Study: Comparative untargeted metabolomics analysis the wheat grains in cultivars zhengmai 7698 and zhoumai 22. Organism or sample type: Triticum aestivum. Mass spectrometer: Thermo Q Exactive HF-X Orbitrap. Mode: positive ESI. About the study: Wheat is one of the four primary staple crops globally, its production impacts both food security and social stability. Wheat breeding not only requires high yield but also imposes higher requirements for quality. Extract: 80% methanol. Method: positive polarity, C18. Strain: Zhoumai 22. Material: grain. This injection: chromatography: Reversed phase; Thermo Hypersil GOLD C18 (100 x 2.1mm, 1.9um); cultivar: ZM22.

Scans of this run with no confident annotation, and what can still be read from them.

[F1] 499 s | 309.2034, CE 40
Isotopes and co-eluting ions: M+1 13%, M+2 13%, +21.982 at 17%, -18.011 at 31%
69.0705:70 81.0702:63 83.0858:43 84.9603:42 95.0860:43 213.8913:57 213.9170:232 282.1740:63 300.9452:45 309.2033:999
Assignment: Ion formula probably C16H30NaO4+. A better scan would help confirm this.

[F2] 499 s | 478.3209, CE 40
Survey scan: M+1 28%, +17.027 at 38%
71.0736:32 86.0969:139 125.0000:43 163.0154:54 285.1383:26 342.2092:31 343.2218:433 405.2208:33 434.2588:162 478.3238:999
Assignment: Ion formula probably C33H40N3+. A better scan would help confirm this.

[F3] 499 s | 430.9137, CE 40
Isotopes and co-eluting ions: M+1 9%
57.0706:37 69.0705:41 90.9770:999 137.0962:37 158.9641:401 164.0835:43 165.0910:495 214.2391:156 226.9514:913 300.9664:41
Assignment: Reads as inorganic or metal-containing ion. (p = 0.80)

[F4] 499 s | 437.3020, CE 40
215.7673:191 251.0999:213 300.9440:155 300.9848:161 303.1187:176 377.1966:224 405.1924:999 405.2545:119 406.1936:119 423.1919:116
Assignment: Ion formula C27H42NaO3+; adduct and structure open. This ion alone may not settle the call. The spectrum may be mixed.

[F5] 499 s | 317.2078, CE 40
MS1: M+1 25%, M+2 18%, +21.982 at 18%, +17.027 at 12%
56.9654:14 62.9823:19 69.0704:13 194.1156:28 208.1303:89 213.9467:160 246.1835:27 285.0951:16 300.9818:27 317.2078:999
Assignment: Ion formula probably C18H30NaO3+. This ion alone may not settle the call.

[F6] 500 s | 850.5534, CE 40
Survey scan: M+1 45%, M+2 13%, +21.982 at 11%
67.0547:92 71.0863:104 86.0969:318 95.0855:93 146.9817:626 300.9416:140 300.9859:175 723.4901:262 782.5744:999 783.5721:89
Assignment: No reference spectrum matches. No confident formula. By mass alone: 95.0855 C7H11+, 86.0969 C5H12N+, 71.0863 C5H11+, 67.0547 C5H7+.

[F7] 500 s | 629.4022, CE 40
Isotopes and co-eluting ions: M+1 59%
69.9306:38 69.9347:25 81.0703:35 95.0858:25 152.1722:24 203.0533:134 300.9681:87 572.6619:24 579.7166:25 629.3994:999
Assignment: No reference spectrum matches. No confident formula. By mass alone: 95.0858 C7H11+, 81.0703 C6H9+.

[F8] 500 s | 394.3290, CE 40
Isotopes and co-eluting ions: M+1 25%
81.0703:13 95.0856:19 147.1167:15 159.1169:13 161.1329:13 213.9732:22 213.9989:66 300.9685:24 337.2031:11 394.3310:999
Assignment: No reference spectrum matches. No confident formula. By mass alone: 161.1329 C12H17+, 159.1169 C12H15+, 147.1167 C11H15+, 95.0856 C7H11+, 81.0703 C6H9+.
